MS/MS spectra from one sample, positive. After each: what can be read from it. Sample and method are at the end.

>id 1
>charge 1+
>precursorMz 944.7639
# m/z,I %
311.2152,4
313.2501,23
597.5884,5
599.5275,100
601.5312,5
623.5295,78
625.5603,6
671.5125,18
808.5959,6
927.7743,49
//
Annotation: Tentative composition C61H102NO6+. A better scan would help confirm this. Estimated probability 0.87. Eluted at 65.1 min.
Peak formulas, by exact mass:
313.2501 C22H33O+
599.5275 C39H69NO3+•
671.5125 C41H69NO6+•

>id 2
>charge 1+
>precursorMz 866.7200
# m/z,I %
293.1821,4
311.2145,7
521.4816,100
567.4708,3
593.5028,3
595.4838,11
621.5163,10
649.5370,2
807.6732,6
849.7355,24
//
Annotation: Ion formula C55H96NO6+; adduct and structure open. A better scan would help confirm this. Eluted at 63.7 min.

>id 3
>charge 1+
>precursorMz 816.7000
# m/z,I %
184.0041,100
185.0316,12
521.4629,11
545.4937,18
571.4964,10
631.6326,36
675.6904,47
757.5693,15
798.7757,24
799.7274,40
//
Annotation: Tentative composition C51H94NO6+. A better scan would help confirm this. Eluted at 63.3 min.

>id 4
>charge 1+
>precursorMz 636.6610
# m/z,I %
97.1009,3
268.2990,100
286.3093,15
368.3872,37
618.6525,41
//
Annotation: [M+H]+ of C42H85NO2; a weak lead is N-[(2S,3R)-3-hydroxyoctadecan-2-yl]tetracosanamide, CCCCCCCCCCCCCCCCCCCCCCCC(=O)NC(C)C(O)CCCCCCCCCCCCCCC or something close to it. Estimated probability 0.53. Eluted at 62.6 min.
Structure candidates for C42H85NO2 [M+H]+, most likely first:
N-[(2S,3R)-3-hydroxyoctadecan-2-yl]tetracosanamide, CCCCCCCCCCCCCCCCCCCCCCCC(=O)NC(C)C(O)CCCCCCCCCCCCCCC: 0.53
N-(1-hydroxyoctadecan-2-yl)tetracosanamide, CCCCCCCCCCCCCCCCCCCCCCCC(=O)NC(CO)CCCCCCCCCCCCCCCC: 0.05
none of these: 0.42
Peak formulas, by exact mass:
268.2990 C18H38N+
286.3093 C18H40NO+
368.3872 C24H50NO+
618.6525 C42H84NO+ (loss of H2O)

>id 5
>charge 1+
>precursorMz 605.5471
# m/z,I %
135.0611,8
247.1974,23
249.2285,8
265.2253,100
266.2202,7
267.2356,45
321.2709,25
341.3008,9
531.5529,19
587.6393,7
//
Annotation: Tentative composition C39H73O4+. A better scan would help confirm this. Eluted at 63.4 min.

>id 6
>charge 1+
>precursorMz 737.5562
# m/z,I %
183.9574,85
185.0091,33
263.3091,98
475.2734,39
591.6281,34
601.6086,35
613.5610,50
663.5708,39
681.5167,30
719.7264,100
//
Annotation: Tentative composition C42H78N2O6P+. A better scan would help confirm this. Eluted at 64.1 min.

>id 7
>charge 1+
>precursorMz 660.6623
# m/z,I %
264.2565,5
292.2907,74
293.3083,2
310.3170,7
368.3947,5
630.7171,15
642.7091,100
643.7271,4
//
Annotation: Tentative composition C44H86NO2+. Some main peaks are unassigned, so the spectrum may be mixed. Eluted at 63.2 min.

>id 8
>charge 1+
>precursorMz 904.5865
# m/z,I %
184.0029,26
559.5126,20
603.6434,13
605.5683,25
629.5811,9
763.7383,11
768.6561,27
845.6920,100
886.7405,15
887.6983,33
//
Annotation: Tentative composition C47H87NO13P+. Some main peaks are unassigned, so the spectrum may be mixed. Eluted at 63.2 min.

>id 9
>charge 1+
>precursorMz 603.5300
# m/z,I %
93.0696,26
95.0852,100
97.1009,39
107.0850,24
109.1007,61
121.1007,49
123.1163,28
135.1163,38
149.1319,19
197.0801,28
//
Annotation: C39H71O4+; most likely C39H72O5 as [M+H-H2O]+. No structure assigned. Estimated probability 0.89. Eluted at 65.0 min.
Peak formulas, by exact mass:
93.0696 C7H9+
95.0852 C7H11+
97.1009 C7H13+
107.0850 C8H11+
109.1007 C8H13+
121.1007 C9H13+
123.1163 C9H15+
135.1163 C10H15+
149.1319 C11H17+
197.0801 C10H13O4+

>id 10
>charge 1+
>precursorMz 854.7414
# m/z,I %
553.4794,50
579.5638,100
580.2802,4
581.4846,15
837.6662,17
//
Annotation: Ion formula C51H100NO8+; adduct and structure open. A better scan would help confirm this. Eluted at 63.9 min.

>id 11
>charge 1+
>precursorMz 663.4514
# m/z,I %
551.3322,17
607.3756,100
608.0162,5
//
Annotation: Ion formula C42H64O4P+; adduct and structure open. A better scan would help confirm this. Some main peaks are unassigned, so the spectrum may be mixed. Eluted at 63.7 min.

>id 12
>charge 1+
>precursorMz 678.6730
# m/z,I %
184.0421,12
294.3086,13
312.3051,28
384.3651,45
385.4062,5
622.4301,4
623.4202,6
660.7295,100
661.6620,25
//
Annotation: Tentative composition C44H88NO3+. A better scan would help confirm this. Eluted at 63.2 min.

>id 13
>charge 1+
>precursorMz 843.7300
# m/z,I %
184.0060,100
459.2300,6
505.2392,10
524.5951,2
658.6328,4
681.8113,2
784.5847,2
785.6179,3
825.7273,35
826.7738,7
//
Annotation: Tentative composition C49H100N2O6P+. A better scan would help confirm this. Eluted at 63.3 min.

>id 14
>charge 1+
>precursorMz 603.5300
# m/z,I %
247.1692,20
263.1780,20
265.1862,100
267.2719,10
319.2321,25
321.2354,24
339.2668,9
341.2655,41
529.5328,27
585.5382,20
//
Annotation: Ion formula C39H71O4+; adduct and structure open. A better scan would help confirm this. Eluted at 62.8 min.

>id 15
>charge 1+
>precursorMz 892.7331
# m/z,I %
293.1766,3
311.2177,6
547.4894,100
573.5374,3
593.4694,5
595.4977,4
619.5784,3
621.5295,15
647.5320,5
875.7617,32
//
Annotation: C57H98NO6+; most likely C57H94O6 as [M+NH4]+. No structure assigned. A better scan would help confirm this. Estimated probability 0.93. Eluted at 63.8 min.
Peak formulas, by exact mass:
547.4894 C32H67O6+
621.5295 C38H71NO5+•

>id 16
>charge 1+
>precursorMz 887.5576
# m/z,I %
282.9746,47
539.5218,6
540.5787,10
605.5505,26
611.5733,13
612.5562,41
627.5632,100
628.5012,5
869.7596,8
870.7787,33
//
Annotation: Tentative composition C45H85NaO13P+. Estimated probability 0.57. Eluted at 62.4 min.
Peak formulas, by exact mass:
605.5505 C39H73O4+

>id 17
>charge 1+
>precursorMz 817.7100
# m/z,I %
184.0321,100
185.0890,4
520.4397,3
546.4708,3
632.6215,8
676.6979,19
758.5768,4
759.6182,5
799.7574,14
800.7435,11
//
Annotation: Ion formula C47H98N2O6P+; adduct and structure open. A better scan would help confirm this. Eluted at 63.2 min.

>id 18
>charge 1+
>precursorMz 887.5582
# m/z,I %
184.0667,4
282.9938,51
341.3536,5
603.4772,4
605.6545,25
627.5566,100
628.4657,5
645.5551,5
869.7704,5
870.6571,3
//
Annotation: Tentative composition C47H84O13P+. A better scan would help confirm this. Eluted at 63.4 min.

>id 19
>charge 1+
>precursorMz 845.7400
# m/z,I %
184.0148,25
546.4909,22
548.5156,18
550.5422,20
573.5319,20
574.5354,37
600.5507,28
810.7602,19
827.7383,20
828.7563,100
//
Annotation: Tentative composition C53H98NO6+. What was isolated is the M+1 isotope of that ion. Eluted at 65.1 min.

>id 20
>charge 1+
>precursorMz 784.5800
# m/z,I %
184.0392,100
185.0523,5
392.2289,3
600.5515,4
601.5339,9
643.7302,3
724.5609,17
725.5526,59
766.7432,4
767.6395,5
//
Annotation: C44H83NO8P+; most likely C44H82NO8P as [M+H]+. No structure assigned. Class: Glycerophospholipids. Estimated probability 0.84. Eluted at 63.5 min.
Peak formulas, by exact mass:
184.0392 C11H6NO2+
600.5515 C36H74NO5+
601.5339 C43H69O+
724.5609 C42H79NO6P+ (loss of C2H4O2)

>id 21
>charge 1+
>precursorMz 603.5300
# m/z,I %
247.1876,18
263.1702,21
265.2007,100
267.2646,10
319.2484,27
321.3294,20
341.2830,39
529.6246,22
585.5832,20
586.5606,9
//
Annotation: Ion formula C39H71O4+; adduct and structure open. A better scan would help confirm this. Some main peaks are unassigned, so the spectrum may be mixed. Eluted at 63.9 min.

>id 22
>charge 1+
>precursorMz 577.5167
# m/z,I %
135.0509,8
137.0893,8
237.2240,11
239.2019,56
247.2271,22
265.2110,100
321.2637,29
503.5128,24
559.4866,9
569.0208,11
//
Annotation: Ion formula C37H69O4+; adduct and structure open. A better scan would help confirm this. Eluted at 64.0 min.

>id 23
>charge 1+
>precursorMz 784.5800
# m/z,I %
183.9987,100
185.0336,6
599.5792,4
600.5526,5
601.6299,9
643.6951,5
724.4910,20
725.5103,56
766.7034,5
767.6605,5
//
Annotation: Tentative composition C44H83NO8P+. A better scan would help confirm this. Eluted at 62.4 min.

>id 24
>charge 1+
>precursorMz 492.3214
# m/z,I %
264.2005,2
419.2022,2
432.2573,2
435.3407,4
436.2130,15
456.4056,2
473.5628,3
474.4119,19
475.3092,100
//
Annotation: Tentative composition C28H47NO4P+. Another ion of the same compound would help confirm this. Some main peaks are unassigned, so the spectrum may be mixed. Eluted at 63.0 min.

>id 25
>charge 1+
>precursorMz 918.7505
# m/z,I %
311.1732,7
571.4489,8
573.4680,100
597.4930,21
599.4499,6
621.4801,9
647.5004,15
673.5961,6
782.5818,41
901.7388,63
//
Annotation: Tentative composition C59H100NO6+. Eluted at 64.2 min.

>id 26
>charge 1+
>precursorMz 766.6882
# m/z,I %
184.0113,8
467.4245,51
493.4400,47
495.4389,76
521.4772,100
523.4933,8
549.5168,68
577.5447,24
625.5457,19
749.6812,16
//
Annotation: Ion formula C47H92NO6+; adduct and structure open. Eluted at 64.4 min.

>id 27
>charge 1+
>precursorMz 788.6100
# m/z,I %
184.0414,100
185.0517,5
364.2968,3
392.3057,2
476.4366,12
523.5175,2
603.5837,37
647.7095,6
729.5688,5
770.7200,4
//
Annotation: Tentative composition C44H87NO8P+. A better scan would help confirm this. Some main peaks are unassigned, so the spectrum may be mixed. Eluted at 63.1 min.

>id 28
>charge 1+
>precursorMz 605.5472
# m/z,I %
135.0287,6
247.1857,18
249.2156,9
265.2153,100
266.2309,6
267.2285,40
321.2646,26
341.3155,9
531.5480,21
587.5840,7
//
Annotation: Tentative composition C39H73O4+. Estimated probability 0.55. Eluted at 64.4 min.
Peak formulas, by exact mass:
265.2153 C17H29O2+
531.5480 C37H71O+ (loss of C2H2O3)

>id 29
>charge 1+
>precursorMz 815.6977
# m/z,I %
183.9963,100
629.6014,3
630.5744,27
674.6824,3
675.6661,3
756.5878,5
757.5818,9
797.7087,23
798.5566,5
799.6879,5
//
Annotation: Ion formula C47H96N2O6P+; adduct and structure open. A better scan would help confirm this. Eluted at 64.8 min.

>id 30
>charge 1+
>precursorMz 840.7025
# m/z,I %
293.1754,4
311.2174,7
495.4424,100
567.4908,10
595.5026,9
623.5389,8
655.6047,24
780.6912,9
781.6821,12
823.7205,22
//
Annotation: Tentative composition C53H94NO6+. Class: Glycerolipids. Estimated probability 0.77. Eluted at 63.8 min.
Peak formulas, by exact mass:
495.4424 C34H57NO+•
623.5389 C42H71O3+

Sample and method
Sample origin: Homo sapiens
Mass spectrometer: LTQ Orbitrap Velos
Study design: Lipidomics of human 2B4 cells mock-infected or infected with icSARS-CoV or the icSARS-CoV delta ORF6 mutant at MOI 5. Cells were harvested over a time course from 0 to 72 h post-infection, with replicates per group.
Preparation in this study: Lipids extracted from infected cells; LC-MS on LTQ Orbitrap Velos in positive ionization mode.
Treatment: mock infection
Material: cells
Method: lipidomics, positive ionization, LTQ Orbitrap Velos
Strain: 2B4
Dose: MOI 5
Time: 24 h post-infection
Title: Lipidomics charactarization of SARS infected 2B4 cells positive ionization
